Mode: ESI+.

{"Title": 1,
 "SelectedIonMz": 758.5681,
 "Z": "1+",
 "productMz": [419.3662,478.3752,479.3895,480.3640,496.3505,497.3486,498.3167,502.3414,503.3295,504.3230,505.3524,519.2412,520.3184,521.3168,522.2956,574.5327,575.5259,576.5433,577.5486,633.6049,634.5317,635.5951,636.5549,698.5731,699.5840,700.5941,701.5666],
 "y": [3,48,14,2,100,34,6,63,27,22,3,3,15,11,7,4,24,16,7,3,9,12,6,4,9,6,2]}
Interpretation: Best ion formula, uncertain: C42H81NO8P+. A better scan would help confirm this. (p = 0.67). Retention time: 796 s.
Peak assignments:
- 636.5549 C39H74NO5+
- 634.5317 C39H73NO3P+
- 576.5433 C34H75NO3P+
- 498.3167 C23H49NO8P+

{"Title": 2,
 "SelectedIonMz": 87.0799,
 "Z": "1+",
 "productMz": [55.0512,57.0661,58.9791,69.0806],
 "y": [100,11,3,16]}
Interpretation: Best ion formula, uncertain: C5H11O+. A better scan would help confirm this. Some main peaks are unassigned, so the spectrum may be mixed. Retention time: 800 s.

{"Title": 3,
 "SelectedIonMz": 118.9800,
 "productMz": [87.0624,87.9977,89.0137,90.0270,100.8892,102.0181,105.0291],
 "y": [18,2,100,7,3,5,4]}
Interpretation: Likely inorganic or metal-containing ion. A better scan would help confirm this. (p = 0.78). Retention time: 819 s.

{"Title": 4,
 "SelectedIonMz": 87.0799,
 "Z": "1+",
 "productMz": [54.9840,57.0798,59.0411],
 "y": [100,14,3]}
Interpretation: Best ion formula, uncertain: C5H11O+. A better scan would help confirm this. Some main peaks are unassigned, so the spectrum may be mixed. Retention time: 806 s.

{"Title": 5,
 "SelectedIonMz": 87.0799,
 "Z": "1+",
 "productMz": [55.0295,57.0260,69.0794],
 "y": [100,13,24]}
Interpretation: Best ion formula, uncertain: C5H11O+. Some main peaks are unassigned, so the spectrum may be mixed. Retention time: 817 s.

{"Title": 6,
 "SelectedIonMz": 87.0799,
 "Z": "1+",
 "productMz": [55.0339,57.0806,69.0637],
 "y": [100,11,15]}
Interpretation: Best ion formula, uncertain: C5H11O+. A better scan would help confirm this. Some main peaks are unassigned, so the spectrum may be mixed. Retention time: 804 s.

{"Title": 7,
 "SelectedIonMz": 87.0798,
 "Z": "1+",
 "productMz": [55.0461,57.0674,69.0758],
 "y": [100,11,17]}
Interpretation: Best ion formula, uncertain: C5H11O+. A better scan would help confirm this. Some main peaks are unassigned, so the spectrum may be mixed. Retention time: 807 s.

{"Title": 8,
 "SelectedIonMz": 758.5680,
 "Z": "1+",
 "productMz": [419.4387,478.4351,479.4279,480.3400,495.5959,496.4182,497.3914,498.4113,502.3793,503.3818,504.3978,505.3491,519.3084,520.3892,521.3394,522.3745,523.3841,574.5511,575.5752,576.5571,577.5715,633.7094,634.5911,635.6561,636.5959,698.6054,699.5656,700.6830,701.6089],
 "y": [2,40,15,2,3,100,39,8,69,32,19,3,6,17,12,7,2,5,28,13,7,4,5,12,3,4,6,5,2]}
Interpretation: Best ion formula, uncertain: C42H81NO8P+. A better scan would help confirm this. Retention time: 794 s.

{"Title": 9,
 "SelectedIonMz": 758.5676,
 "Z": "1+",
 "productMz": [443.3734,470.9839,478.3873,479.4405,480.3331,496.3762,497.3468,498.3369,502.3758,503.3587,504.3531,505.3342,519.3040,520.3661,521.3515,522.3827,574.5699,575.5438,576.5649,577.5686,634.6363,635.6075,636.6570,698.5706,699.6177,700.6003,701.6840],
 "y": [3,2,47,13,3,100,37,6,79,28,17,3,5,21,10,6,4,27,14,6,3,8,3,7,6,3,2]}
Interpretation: The ion is C42H81NO8P+. A better scan would help confirm this. (p = 0.95). Retention time: 792 s.
Peak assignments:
- 575.5438 C38H71O3+
- 519.3040 C26H48O8P+
- 498.3369 C27H49NO5P+
- 496.3762 C25H55NO6P+
- 478.3873 C29H52NO4+

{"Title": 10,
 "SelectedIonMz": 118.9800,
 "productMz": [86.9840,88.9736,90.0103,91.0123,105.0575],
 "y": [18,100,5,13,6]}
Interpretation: Likely inorganic or metal-containing ion. A better scan would help confirm this. (p = 0.78). Retention time: 793 s.

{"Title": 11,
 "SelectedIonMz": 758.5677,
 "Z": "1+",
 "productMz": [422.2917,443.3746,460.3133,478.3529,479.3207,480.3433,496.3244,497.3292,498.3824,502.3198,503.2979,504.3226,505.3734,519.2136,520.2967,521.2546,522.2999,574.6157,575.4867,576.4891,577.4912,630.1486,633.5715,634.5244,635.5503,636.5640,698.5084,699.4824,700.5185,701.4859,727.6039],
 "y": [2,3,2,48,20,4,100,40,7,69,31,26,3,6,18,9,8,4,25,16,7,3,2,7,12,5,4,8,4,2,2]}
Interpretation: Best ion formula, uncertain: C42H81NO8P+. A better scan would help confirm this. Retention time: 795 s.

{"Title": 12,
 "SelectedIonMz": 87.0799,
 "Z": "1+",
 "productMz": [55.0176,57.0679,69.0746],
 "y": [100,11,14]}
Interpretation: Best ion formula, uncertain: C5H11O+. A better scan would help confirm this. Some main peaks are unassigned, so the spectrum may be mixed. Retention time: 805 s.

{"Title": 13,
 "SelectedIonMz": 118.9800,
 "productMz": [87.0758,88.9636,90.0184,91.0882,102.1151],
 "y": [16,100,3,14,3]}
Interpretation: Likely inorganic or metal-containing ion. A better scan would help confirm this. (p = 0.78). Retention time: 818 s.

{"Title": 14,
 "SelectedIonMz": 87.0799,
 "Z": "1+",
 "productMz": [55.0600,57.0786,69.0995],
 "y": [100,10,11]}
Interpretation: The ion is C5H11O+. A better scan would help confirm this. Some main peaks are unassigned, so the spectrum may be mixed. Retention time: 799 s.

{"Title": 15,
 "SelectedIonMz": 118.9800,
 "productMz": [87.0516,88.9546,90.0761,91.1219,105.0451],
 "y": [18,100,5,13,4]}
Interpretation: Likely inorganic or metal-containing ion. A better scan would help confirm this. (p = 0.78). Retention time: 820 s.

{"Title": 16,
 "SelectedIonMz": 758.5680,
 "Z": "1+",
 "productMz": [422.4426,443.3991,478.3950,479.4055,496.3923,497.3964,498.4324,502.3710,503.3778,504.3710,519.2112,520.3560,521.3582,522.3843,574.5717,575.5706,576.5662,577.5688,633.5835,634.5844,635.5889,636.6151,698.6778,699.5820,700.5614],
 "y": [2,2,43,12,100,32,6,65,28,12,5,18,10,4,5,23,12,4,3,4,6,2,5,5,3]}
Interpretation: Best ion formula, uncertain: C42H81NO8P+. A better scan would help confirm this. (p = 0.75). Retention time: 791 s.
Peak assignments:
- 521.3582 C27H54O7P+
- 496.3923 C29H55NO3P+

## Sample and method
Organism or sample type: Homo sapiens
Instrument: LTQ Orbitrap Velos (Thermo Scientific)
Material: maternal plasma
Project: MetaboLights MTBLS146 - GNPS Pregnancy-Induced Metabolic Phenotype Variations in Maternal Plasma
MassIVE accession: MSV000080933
